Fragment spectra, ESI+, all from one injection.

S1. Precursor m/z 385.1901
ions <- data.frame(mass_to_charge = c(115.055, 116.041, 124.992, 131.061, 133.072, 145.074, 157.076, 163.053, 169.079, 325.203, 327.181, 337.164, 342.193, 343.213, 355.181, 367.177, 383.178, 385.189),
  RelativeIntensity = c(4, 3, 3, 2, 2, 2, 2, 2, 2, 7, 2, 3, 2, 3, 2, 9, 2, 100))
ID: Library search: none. No confident formula. Fragments with one fitting formula: 157.076 C10H9N2+. Retention time: 268 s.

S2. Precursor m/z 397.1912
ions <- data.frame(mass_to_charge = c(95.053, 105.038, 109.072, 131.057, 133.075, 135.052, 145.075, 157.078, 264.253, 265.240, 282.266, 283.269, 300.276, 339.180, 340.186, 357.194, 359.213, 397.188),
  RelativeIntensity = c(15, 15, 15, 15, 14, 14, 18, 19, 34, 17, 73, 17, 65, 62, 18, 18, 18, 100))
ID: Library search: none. No confident formula. Retention time: 269 s.

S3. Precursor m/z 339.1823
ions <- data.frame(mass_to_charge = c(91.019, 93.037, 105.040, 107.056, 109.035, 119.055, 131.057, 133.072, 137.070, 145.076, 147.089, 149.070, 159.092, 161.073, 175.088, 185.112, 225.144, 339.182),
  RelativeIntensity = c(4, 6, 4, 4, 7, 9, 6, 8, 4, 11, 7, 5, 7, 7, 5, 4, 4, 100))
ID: Tentative composition C19H23N4O2+. A better scan would help confirm this. Retention time: 270 s.

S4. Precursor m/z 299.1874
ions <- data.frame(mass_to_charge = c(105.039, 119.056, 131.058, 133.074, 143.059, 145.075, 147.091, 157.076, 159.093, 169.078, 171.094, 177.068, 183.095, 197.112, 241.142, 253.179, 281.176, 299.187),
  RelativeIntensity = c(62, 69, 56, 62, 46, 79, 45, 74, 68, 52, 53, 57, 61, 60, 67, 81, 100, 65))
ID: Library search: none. No confident formula. Precursor loses H2O to 281.176. Fragments with one fitting formula: 157.076 C10H9N2+. Retention time: 270 s.

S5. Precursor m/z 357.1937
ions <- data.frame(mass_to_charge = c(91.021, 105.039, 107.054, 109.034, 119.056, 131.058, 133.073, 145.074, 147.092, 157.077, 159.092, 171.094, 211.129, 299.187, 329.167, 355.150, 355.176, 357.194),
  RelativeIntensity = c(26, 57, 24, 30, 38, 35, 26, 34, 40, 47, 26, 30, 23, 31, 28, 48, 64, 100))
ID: Tentative composition C19H25N4O3+. This ion alone may not settle the call. Retention time: 270 s.

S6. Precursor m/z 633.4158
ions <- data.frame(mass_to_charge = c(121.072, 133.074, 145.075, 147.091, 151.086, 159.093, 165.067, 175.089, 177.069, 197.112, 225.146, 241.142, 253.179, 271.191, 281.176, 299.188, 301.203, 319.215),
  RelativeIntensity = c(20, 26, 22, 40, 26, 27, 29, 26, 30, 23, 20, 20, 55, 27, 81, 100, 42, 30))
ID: Tentative composition C40H57O6+. This ion alone may not settle the call. Much of the strong signal is not assigned to this ion. Retention time: 272 s.

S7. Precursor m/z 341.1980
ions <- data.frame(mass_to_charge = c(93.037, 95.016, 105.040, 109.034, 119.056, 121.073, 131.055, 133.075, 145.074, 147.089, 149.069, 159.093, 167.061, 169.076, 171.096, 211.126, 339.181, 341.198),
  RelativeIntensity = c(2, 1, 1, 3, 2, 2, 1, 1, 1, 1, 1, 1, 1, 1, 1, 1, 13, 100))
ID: Tentative composition C18H29O6+. Possibly formed in the source. Retention time: 275 s.

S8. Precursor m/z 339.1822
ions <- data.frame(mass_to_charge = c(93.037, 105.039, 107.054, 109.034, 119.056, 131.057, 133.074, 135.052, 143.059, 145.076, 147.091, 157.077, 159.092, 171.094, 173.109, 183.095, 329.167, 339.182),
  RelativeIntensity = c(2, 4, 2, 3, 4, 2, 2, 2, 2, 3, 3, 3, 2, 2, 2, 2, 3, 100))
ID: Tentative composition C19H23N4O2+. A better scan would help confirm this. Retention time: 277 s.

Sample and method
Organism or sample type: Sarcophyton glaucum
MS platform: maXis
Run details: method: C18 reverse phase, ESI positive, maXis; latitude and longitude as deposited: 7.27 N, 134.53 E; extract: dichloromethane-methanol (1:1); material: soft coral tissue, dried; genotype: clade D
Dataset: Sarcophyton coral samples from Palau
